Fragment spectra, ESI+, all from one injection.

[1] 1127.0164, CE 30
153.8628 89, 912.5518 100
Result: Tentative composition C68H136NO10+. This ion alone may not settle the call. Some main peaks are unassigned, so the spectrum may be mixed. Elutes at 17.1 min.

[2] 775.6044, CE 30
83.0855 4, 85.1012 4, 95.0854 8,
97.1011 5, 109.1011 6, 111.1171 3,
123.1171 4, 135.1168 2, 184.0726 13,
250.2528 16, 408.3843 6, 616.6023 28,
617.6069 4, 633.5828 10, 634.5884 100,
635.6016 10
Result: Composition C43H85NO8P+; not identified further. Likely class: Glycerophospholipids. The selected precursor is its M+1 isotope peak. (p = 0.98). Elutes at 17.1 min.

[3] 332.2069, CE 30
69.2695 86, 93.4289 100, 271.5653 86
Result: Tentative composition C16H30NO6+. This scan alone may not settle the call. Some main peaks are unassigned, so the spectrum may be mixed. Elutes at 17.1 min.

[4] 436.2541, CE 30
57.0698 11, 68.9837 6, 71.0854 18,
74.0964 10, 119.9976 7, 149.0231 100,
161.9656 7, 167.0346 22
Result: Small ions: 74.0964 C4H12N+, 71.0854 C5H11+, 57.0698 C4H9+. No formula scored well. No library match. The spectrum may be mixed. Elutes at 17.1 min.

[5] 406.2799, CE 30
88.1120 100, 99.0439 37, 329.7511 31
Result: Tentative composition C20H40NO7+. This scan alone may not settle the call. (p = 0.71) The spectrum may be mixed. Elutes at 17.1 min.
Assigned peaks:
88.1120: C5H14N+
99.0439: C5H7O2+

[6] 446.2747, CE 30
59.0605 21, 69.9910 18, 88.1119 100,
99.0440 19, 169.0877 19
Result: Small ions: 99.0440 C5H7O2+, 88.1119 C5H14N+, 59.0605 C2H7N2+. No formula scored well. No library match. The spectrum may be mixed. Elutes at 17.1 min.

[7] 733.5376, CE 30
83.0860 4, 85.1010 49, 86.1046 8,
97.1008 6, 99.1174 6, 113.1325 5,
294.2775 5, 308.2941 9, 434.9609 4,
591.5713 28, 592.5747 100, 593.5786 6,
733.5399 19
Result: Composition C45H74NaO6+; not identified further. This ion alone may not settle the call. Some main peaks are unassigned, so the spectrum may be mixed. The spectrum may be mixed. Elutes at 17.1 min.

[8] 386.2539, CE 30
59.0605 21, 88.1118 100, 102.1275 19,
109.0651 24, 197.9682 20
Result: Tentative composition C20H36NO6+. This scan alone may not settle the call. (p = 0.77) The spectrum may be mixed. Elutes at 17.1 min.
Assigned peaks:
88.1118: C5H14N+
102.1275: C6H16N+
109.0651: C7H9O+

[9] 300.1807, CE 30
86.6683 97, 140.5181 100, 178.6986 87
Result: Tentative composition C15H26NO5+. This ion alone may not settle the call. Some main peaks are unassigned, so the spectrum may be mixed. Elutes at 17.1 min.

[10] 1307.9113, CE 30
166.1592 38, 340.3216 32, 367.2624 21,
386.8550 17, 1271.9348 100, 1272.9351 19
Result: Losses from the precursor: HCl to 1271.9348. Small ions: 166.1592 C11H20N+. No formula scored well. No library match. Elutes at 17.1 min.

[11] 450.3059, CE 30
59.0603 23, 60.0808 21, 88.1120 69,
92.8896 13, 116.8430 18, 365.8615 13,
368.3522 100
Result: Tentative composition C22H44NO8+. This ion alone may not settle the call. Some main peaks are unassigned, so the spectrum may be mixed. The spectrum may be mixed. Elutes at 17.1 min.

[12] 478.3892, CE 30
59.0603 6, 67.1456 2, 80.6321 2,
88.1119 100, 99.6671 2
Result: Tentative composition C29H52NO4+. Likely class: Steroids and steroid derivatives. (p = 0.64). Elutes at 17.1 min.
Assigned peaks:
88.1119: C5H14N+

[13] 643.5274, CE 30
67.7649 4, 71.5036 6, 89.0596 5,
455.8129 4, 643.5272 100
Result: Composition C39H72NaO5+; not identified further. This scan alone may not settle the call. Elutes at 17.1 min.

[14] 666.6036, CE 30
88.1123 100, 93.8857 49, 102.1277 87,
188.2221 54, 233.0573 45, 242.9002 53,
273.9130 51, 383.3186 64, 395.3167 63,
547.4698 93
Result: Tentative composition C41H80NO5+. This scan alone may not settle the call. Some main peaks are unassigned, so the spectrum may be mixed. Elutes at 17.1 min.

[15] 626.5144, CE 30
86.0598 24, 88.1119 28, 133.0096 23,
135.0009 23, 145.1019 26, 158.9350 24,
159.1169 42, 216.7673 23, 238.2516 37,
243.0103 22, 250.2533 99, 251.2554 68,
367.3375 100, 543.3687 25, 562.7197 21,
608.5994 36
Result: Small ions: 159.1169 C12H15+, 88.1119 C5H14N+, 86.0598 C4H8NO+. No formula scored well. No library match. Elutes at 17.1 min.

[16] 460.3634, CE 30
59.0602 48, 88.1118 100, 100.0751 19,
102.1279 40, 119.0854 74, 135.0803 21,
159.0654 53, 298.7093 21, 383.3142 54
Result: Tentative composition C25H50NO6+. (p = 0.80) The spectrum may be mixed. Elutes at 17.1 min.
Assigned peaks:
119.0854: C9H11+
135.0803: C9H11O+
159.0654: C7H11O4+
383.3142: C23H43O4+ (loss of C2H7NO2)

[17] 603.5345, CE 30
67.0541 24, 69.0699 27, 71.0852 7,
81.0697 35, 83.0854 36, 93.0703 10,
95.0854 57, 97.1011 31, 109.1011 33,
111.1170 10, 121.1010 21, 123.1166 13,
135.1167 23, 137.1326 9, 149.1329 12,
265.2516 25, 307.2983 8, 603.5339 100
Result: Ion C39H71O4+, likely [M+H-H2O]+ of C39H72O5; structure open. (p = 0.79). Elutes at 17.1 min.
Assigned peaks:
67.0541: C5H7+
69.0699: C5H9+
71.0852: C5H11+
81.0697: C6H9+
83.0854: C6H11+
93.0703: C7H9+
95.0854: C7H11+
97.1011: C7H13+
109.1011: C8H13+
111.1170: C8H15+
121.1010: C9H13+
123.1166: C9H15+
135.1167: C10H15+
137.1326: C10H17+
149.1329: C11H17+
265.2516: C18H33O+
307.2983: C21H39O+
603.5339: C39H71O4+ (precursor)

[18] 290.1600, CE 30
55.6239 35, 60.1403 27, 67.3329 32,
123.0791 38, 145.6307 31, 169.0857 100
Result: Composition C13H24NO6+; not identified further. This scan alone may not settle the call. The spectrum may be mixed. Elutes at 17.1 min.

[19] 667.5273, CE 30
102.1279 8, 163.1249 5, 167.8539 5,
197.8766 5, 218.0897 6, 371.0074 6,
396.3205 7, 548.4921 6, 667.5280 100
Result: Composition C41H72NaO5+; not identified further. This ion alone may not settle the call. Elutes at 17.1 min.

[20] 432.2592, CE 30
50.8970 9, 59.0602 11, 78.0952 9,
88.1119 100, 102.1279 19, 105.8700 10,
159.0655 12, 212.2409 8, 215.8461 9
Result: Small ions: 102.1279 C6H16N+, 88.1119 C5H14N+, 59.0602 C2H7N2+. No formula scored well. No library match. The spectrum may be mixed. Elutes at 17.1 min.

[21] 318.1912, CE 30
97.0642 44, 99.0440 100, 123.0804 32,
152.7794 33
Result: Composition C15H28NO6+; not identified further. (p = 0.93). Elutes at 17.1 min.
Assigned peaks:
97.0642: C6H9O+
99.0440: C5H7O2+
123.0804: C8H11O+

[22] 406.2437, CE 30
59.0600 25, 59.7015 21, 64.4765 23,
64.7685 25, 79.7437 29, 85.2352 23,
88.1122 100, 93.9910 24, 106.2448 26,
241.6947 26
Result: Tentative composition C19H36NO8+. This scan alone may not settle the call. Some main peaks are unassigned, so the spectrum may be mixed. Elutes at 17.1 min.

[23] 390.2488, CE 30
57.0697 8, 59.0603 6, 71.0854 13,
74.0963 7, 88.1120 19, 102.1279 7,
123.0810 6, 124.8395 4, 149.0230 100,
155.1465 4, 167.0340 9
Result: Small ions: 102.1279 C6H16N+, 88.1120 C5H14N+, 74.0963 C4H12N+, 71.0854 C5H11+, 59.0603 C2H7N2+, 57.0697 C4H9+. No formula scored well. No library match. Elutes at 17.1 min.

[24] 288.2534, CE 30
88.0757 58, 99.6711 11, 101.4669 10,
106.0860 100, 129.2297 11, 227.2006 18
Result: Lauryl diethanolamide, CCCCCCCCCCCC(=O)N(CCO)CCO or a close isomer (C16H33NO3, [M+H]+). Likely class: Fatty Acyls. (p = 0.99). Elutes at 17.1 min.
Candidates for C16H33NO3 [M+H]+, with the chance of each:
Lauryl diethanolamide, CCCCCCCCCCCC(=O)N(CCO)CCO, p=0.16
not listed, p=0.84
Assigned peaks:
88.0757: C4H10NO+
106.0860: C4H12NO2+
227.2006: C14H27O2+ (loss of C2H7NO)

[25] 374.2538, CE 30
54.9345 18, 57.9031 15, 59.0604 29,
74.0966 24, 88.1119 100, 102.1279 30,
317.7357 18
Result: Tentative composition C19H36NO6+. This scan alone may not settle the call. (p = 0.88) The spectrum may be mixed. Elutes at 17.1 min.
Assigned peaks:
74.0966: C4H12N+
88.1119: C5H14N+
102.1279: C6H16N+

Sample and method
Acquired on: Thermo Orbitrap ID-X Tribrid
Sample: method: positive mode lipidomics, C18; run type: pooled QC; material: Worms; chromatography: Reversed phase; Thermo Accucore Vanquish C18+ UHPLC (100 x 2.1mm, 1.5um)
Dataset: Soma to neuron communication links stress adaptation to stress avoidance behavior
